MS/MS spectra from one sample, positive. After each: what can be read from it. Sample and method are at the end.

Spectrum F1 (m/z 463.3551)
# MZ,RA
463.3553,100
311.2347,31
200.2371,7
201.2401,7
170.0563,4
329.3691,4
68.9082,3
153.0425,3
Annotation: Composition C30H48NaO2+; not identified further. Another ion of the same compound would help confirm this. Observed at 742 s. Collision energy 60.

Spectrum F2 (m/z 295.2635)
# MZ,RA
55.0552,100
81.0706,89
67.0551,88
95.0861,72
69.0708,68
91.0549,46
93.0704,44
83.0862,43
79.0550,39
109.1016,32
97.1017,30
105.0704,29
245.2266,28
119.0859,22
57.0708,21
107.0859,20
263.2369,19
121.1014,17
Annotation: Tentatively the lipid FA 18:1;O methyl ester (C19H36O3, [M+H-H2O]+). Observed at 742 s. Collision energy 60.

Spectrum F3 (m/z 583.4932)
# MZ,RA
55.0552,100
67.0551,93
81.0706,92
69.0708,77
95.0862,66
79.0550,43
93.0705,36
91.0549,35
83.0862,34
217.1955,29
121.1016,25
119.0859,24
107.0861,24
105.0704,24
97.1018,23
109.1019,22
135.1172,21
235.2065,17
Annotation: Small ions: 81.0706 C6H9+, 69.0708 C5H9+, 67.0551 C5H7+. Formula: undetermined. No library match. Observed at 748 s. Collision energy 60.

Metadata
Sample origin: Rattus norvegicus
MS platform: Thermo Q Exactive Orbitrap
Health: healthy control
Treatment: normal saline (control)
Material: feces
Sample metadata: chromatography: Reversed phase; ACQUITY UPLC HSS T3 (100 x 2.1mm, 1.8um); concentration: 0.90%; sample source: normal saline
Study: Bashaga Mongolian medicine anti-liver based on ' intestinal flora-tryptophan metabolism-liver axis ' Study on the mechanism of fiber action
